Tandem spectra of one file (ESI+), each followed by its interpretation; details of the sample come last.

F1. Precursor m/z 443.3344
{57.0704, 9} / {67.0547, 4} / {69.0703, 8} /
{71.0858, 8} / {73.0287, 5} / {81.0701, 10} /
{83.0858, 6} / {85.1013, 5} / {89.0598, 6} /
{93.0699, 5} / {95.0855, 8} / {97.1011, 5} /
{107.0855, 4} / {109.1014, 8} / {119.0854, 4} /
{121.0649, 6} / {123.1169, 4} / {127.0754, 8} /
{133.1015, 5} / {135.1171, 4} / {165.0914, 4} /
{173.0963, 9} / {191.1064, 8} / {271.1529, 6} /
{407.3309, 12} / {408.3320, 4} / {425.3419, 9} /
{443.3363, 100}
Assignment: Best ion formula, uncertain: C23H48NaO6+. This ion alone may not settle the call. Confidence 0.52. Observed at 4.9 min.
Peak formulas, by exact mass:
57.0704: C4H9+
67.0547: C5H7+
69.0703: C5H9+
71.0858: C5H11+
73.0287: C3H5O2+
81.0701: C6H9+
83.0858: C6H11+
85.1013: C6H13+
93.0699: C7H9+
95.0855: C7H11+
97.1011: C7H13+
107.0855: C8H11+
109.1014: C8H13+
119.0854: C9H11+
121.0649: C8H9O+
123.1169: C9H15+
127.0754: C7H11O2+
133.1015: C10H13+
135.1171: C10H15+
165.0914: C10H13O2+
271.1529: C12H24NaO5+
443.3363: precursor

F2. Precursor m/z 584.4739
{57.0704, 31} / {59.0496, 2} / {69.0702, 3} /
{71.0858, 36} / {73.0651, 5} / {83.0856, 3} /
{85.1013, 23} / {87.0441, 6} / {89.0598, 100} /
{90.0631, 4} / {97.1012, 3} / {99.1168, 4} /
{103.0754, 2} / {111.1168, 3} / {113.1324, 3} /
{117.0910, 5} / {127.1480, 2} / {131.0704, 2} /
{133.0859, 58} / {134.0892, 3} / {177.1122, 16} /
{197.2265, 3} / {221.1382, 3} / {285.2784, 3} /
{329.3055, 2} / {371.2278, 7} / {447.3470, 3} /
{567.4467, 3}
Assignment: Tentatively CCCCCCCCCCCCCCOCCOCCOCCOCCOCCOCCOCCOCCO or a related isomer (C30H62O9, [M+NH4]+). Likely class: Organooxygen compounds. Confidence 0.51. Observed at 4.9 min.
Peak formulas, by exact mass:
57.0704: C4H9+
71.0858: C5H11+
73.0651: C4H9O+
85.1013: C6H13+
87.0441: C4H7O2+
89.0598: C4H9O2+
117.0910: C6H13O2+
133.0859: C6H13O3+
177.1122: C8H17O4+
371.2278: C16H35O9+
Chance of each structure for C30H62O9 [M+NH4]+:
0.51 CCCCCCCCCCCCCCOCCOCCOCCOCCOCCOCCOCCOCCO
0.49 other

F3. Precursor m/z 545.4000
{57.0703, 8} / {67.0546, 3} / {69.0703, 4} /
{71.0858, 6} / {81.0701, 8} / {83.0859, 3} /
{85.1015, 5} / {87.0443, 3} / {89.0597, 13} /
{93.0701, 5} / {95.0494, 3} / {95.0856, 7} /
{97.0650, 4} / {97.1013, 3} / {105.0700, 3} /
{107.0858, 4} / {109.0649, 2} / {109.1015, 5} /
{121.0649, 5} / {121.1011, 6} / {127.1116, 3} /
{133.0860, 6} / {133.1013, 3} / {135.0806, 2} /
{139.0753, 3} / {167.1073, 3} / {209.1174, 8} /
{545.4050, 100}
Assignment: Best ion formula, uncertain: C28H58NaO8+. This ion alone may not settle the call. Confidence 0.71. Observed at 4.9 min.
Peak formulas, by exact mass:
57.0703: C4H9+
67.0546: C5H7+
69.0703: C5H9+
71.0858: C5H11+
81.0701: C6H9+
83.0859: C6H11+
85.1015: C6H13+
87.0443: C4H7O2+
93.0701: C7H9+
95.0494: C6H7O+
95.0856: C7H11+
97.0650: C6H9O+
97.1013: C7H13+
105.0700: C8H9+
107.0858: C8H11+
109.0649: C7H9O+
109.1015: C8H13+
121.0649: C8H9O+
121.1011: C9H13+
127.1116: C8H15O+
133.1013: C10H13+
135.0806: C9H11O+
139.0753: C8H11O2+
167.1073: C10H15O2+
209.1174: C12H17O3+
545.4050: precursor

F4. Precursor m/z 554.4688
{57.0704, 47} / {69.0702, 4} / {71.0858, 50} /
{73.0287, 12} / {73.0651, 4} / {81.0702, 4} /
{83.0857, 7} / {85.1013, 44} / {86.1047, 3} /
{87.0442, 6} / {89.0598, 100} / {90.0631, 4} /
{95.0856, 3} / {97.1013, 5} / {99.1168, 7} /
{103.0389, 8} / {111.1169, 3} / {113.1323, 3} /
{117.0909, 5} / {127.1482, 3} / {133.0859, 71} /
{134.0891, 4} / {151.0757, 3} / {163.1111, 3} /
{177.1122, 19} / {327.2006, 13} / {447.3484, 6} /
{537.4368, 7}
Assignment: Small ions: 103.0389 C4H7O3+, 99.1168 C7H15+, 89.0598 C4H9O2+, 87.0442 C4H7O2+, 85.1013 C6H13+, 83.0857 C6H11+, 73.0287 C3H5O2+, 71.0858 C5H11+, 57.0704 C4H9+. Observed at 5.0 min.

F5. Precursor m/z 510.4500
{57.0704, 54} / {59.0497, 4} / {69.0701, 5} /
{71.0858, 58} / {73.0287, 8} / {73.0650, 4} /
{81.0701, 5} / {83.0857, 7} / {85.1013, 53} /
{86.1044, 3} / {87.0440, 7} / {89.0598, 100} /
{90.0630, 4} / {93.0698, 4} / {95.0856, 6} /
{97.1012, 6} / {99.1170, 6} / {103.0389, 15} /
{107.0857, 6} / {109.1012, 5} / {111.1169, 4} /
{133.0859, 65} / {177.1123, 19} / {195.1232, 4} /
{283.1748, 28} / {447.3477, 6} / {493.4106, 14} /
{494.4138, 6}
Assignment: Small ions: 109.1012 C8H13+, 107.0857 C8H11+, 103.0389 C4H7O3+, 99.1170 C7H15+, 97.1012 C7H13+, 95.0856 C7H11+, 89.0598 C4H9O2+, 87.0440 C4H7O2+, 85.1013 C6H13+, 83.0857 C6H11+, 81.0701 C6H9+, 73.0287 C3H5O2+, 71.0858 C5H11+, 69.0701 C5H9+, 57.0704 C4H9+. Observed at 5.0 min.

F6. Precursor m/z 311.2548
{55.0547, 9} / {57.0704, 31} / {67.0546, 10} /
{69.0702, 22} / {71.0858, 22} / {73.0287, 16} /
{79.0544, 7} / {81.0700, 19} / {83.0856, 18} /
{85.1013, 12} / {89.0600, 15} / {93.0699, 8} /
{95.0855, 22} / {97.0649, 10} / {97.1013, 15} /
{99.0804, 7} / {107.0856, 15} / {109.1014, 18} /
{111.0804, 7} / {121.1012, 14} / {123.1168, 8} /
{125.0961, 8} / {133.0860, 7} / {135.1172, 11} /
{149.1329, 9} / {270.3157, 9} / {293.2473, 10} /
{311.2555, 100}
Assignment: C17H36NaO3+; most likely C17H36O3 as [M+Na]+. No structure assigned. This ion alone may not settle the call. Confidence 0.74. Observed at 5.0 min.
Peak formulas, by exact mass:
55.0547: C4H7+
57.0704: C4H9+
67.0546: C5H7+
69.0702: C5H9+
71.0858: C5H11+
73.0287: C3H5O2+
79.0544: C6H7+
81.0700: C6H9+
83.0856: C6H11+
85.1013: C6H13+
93.0699: C7H9+
95.0855: C7H11+
97.0649: C6H9O+
97.1013: C7H13+
99.0804: C6H11O+
107.0856: C8H11+
109.1014: C8H13+
111.0804: C7H11O+
121.1012: C9H13+
123.1168: C9H15+
125.0961: C8H13O+
135.1172: C10H15+
149.1329: C11H17+
311.2555: precursor

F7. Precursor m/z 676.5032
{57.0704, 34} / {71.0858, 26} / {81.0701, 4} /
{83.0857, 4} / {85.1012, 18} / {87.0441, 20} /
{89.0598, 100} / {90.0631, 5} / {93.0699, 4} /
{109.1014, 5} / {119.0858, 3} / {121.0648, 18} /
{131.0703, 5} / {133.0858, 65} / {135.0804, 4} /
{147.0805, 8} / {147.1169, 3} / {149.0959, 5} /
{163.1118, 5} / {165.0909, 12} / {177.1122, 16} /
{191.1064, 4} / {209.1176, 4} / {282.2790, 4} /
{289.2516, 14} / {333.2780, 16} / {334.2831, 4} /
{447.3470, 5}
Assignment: Tentatively CCCCCCCCCCCCc1ccc(OCCOCCOCCOCCOCCOCCOCCOCCOCCO)cc1 or a related isomer (C36H66O10, [M+NH4]+). Likely class: Phenol ethers. Confidence 0.53. Observed at 5.0 min.
Peak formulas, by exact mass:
57.0704: C4H9+
71.0858: C5H11+
85.1012: C6H13+
87.0441: C4H7O2+
109.1014: C8H13+
121.0648: C8H9O+
131.0703: C6H11O3+
135.0804: C9H11O+
147.0805: C10H11O+
149.0959: C10H13O+
163.1118: C11H15O+
165.0909: C10H13O2+
209.1176: C12H17O3+
289.2516: C20H33O+
333.2780: C22H37O2+
Chance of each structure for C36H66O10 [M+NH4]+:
0.31 CCCCCCCCCCCCc1ccc(OCCOCCOCCOCCOCCOCCOCCOCCOCCO)cc1
0.69 other

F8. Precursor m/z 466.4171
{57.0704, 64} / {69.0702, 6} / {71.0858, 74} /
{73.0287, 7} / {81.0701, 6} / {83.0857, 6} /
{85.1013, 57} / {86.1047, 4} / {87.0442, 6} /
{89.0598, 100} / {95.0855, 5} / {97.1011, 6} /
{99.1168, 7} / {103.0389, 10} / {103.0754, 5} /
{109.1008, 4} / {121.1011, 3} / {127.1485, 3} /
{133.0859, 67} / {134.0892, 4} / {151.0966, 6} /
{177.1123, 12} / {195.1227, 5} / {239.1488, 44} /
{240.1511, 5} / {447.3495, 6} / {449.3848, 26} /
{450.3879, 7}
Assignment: Small ions: 103.0389 C4H7O3+, 99.1168 C7H15+, 97.1011 C7H13+, 89.0598 C4H9O2+, 87.0442 C4H7O2+, 85.1013 C6H13+, 83.0857 C6H11+, 81.0701 C6H9+, 73.0287 C3H5O2+, 71.0858 C5H11+, 69.0702 C5H9+, 57.0704 C4H9+. Observed at 5.0 min.

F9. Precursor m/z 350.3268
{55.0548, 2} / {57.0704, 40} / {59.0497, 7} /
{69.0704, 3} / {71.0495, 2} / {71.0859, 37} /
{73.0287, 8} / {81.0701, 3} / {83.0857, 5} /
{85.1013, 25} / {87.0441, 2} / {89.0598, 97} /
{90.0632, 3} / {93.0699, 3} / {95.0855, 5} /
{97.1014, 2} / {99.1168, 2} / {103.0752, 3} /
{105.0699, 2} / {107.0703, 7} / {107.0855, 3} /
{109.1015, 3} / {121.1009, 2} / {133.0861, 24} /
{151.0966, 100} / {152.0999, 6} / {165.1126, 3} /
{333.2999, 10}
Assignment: Tentatively 2-[2-(2-tridecoxyethoxy)ethoxy]ethanol, CCCCCCCCCCCCCOCCOCCOCCO or a related isomer (C19H40O4, [M+NH4]+). Likely class: Organooxygen compounds. Confidence 0.57. Observed at 5.0 min.
Peak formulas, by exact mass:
57.0704: C4H9+
59.0497: C3H7O+
71.0859: C5H11+
73.0287: C3H5O2+
83.0857: C6H11+
85.1013: C6H13+
95.0855: C7H11+
107.0703: C4H11O3+
151.0966: C6H15O4+
333.2999: C19H41O4+ (loss of NH3)
Chance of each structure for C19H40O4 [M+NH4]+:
0.57 2-[2-(2-tridecoxyethoxy)ethoxy]ethanol, CCCCCCCCCCCCCOCCOCCOCCO
0.07 2-[2-[2-(11-methyldodecoxy)ethoxy]ethoxy]ethanol, CC(C)CCCCCCCCCCOCCOCCOCCO
0.36 other

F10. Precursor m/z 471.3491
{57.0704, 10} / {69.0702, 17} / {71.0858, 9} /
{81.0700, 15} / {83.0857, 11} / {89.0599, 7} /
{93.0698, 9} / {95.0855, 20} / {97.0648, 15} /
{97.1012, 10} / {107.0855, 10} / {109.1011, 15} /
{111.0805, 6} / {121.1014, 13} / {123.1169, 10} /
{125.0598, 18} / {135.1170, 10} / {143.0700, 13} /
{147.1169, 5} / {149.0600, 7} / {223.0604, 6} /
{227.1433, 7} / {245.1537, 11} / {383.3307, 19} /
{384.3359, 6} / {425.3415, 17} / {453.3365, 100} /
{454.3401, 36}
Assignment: C30H47O4+; most likely C30H46O4 as [M+H]+. No structure assigned. Likely class: Prenol lipids. A better scan would help confirm this. Confidence 0.78. Observed at 5.0 min.
Peak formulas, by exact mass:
57.0704: C4H9+
69.0702: C5H9+
71.0858: C5H11+
81.0700: C6H9+
83.0857: C6H11+
93.0698: C7H9+
95.0855: C7H11+
97.0648: C6H9O+
97.1012: C7H13+
107.0855: C8H11+
109.1011: C8H13+
111.0805: C7H11O+
121.1014: C9H13+
123.1169: C9H15+
125.0598: C7H9O2+
135.1170: C10H15+
143.0700: C7H11O3+
147.1169: C11H15+
149.0600: C9H9O2+
227.1433: C16H19O+
245.1537: C16H21O2+
383.3307: C27H43O+ (loss of C3H4O3)
425.3415: C29H45O2+ (loss of CH2O2)
453.3365: C30H45O3+ (loss of H2O)

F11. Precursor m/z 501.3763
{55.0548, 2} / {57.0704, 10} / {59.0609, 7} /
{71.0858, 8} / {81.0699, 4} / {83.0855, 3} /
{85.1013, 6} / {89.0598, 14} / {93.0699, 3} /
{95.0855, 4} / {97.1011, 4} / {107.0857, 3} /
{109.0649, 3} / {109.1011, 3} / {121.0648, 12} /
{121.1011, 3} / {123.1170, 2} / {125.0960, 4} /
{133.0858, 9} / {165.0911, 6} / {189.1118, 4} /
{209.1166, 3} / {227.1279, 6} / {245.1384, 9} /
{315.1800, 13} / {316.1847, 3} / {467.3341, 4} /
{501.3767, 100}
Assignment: Tentatively 3,6,9,12,15,18-Hexaoxadotriacontan-1-ol, CCCCCCCCCCCCCCOCCOCCOCCOCCOCCOCCO or a related isomer (C26H54O7, [M+Na]+). Likely class: Organooxygen compounds. This ion alone may not settle the call. Confidence 0.59. Observed at 5.0 min.
Peak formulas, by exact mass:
55.0548: C4H7+
57.0704: C4H9+
71.0858: C5H11+
81.0699: C6H9+
83.0855: C6H11+
85.1013: C6H13+
93.0699: C7H9+
95.0855: C7H11+
97.1011: C7H13+
107.0857: C8H11+
109.0649: C7H9O+
109.1011: C8H13+
121.0648: C8H9O+
121.1011: C9H13+
123.1170: C9H15+
125.0960: C8H13O+
165.0911: C10H13O2+
189.1118: C9H17O4+
209.1166: C12H17O3+
227.1279: C12H19O4+
245.1384: C12H21O5+
501.3767: precursor

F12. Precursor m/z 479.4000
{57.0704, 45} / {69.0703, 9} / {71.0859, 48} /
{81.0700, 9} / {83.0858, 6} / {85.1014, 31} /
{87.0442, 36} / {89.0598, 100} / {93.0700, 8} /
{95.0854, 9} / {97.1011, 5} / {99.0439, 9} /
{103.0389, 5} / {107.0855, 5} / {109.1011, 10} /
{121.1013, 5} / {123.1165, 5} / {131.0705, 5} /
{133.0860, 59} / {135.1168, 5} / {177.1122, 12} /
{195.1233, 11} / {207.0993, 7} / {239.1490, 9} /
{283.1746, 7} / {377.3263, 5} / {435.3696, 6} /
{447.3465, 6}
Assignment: Small ions: 135.1168 C10H15+, 121.1013 C9H13+, 109.1011 C8H13+, 107.0855 C8H11+, 103.0389 C4H7O3+, 97.1011 C7H13+, 95.0854 C7H11+, 93.0700 C7H9+, 89.0598 C4H9O2+, 87.0442 C4H7O2+, 85.1014 C6H13+, 83.0858 C6H11+, 81.0700 C6H9+, 71.0859 C5H11+, 69.0703 C5H9+, 57.0704 C4H9+. Observed at 5.0 min.

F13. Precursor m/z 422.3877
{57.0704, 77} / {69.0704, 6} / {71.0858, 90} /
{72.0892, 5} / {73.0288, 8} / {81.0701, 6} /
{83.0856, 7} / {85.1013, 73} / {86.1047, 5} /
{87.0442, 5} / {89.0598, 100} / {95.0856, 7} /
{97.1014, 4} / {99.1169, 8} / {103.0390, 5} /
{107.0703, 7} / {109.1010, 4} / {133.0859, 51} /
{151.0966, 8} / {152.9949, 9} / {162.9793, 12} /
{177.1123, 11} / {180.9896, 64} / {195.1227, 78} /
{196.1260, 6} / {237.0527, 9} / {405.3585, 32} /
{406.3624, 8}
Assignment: Small ions: 107.0703 C4H11O3+, 103.0390 C4H7O3+, 99.1169 C7H15+, 95.0856 C7H11+, 89.0598 C4H9O2+, 87.0442 C4H7O2+, 85.1013 C6H13+, 83.0856 C6H11+, 81.0701 C6H9+, 73.0288 C3H5O2+, 71.0858 C5H11+, 69.0704 C5H9+, 57.0704 C4H9+. Observed at 5.0 min.

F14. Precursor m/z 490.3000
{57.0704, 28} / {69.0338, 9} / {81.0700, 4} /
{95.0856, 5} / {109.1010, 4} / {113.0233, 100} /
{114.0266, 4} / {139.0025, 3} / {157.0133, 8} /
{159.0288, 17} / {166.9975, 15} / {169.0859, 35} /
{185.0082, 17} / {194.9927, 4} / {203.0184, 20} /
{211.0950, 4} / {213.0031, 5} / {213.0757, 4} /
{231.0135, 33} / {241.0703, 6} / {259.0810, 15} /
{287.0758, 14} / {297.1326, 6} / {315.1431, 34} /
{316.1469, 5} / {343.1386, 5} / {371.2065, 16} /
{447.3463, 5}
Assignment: C24H44NO9+; most likely C24H40O9 as [M+NH4]+. No structure assigned. Likely class: Carboxylic acids and derivatives. A better scan would help confirm this. Confidence 0.88. Observed at 5.0 min.
Peak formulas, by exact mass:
57.0704: C4H9+
69.0338: C4H5O+
95.0856: C7H11+
113.0233: C5H5O3+
157.0133: C6H5O5+
159.0288: C6H7O5+
169.0859: C9H13O3+
185.0082: C7H5O6+
203.0184: C7H7O7+
213.0031: C8H5O7+
213.0757: C10H13O5+
231.0135: C8H7O8+
241.0703: C11H13O6+
259.0810: C11H15O7+
315.1431: C15H23O7+
371.2065: C19H31O7+

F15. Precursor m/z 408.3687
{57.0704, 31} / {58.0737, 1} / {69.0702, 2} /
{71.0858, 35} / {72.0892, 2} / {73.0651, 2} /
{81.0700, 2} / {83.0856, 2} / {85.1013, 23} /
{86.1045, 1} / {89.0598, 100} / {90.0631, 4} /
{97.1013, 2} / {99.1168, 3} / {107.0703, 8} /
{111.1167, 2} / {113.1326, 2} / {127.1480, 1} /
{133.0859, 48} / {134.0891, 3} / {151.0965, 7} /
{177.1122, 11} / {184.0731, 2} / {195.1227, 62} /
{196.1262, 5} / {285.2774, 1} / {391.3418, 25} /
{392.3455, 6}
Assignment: Tentatively 2-[2-[2-(2-tetradecoxyethoxy)ethoxy]ethoxy]ethanol, CCCCCCCCCCCCCCOCCOCCOCCOCCO or a related isomer (C22H46O5, [M+NH4]+). Likely class: Organooxygen compounds. Confidence 0.69. Observed at 5.0 min.
Peak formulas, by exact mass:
57.0704: C4H9+
71.0858: C5H11+
85.1013: C6H13+
107.0703: C4H11O3+
151.0965: C6H15O4+
195.1227: C8H19O5+
391.3418: C22H47O5+ (loss of NH3)
Chance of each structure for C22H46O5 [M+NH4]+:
0.69 2-[2-[2-(2-tetradecoxyethoxy)ethoxy]ethoxy]ethanol, CCCCCCCCCCCCCCOCCOCCOCCOCCO
0.31 other

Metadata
Source: Homo sapiens
Acquired on: Q Exactive
Study design: Untargeted metabolomics of samples from infants, covering stool, oral, arm skin swabs and colostrum collected over the first days to two weeks of life. The design allows comparison of body sites and of collection days, with solvent blanks and standard mixes as controls.
Material: oral cavity swab
Method: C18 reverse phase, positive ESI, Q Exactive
Extract: ethanol-water (9:1)
Time: day 4
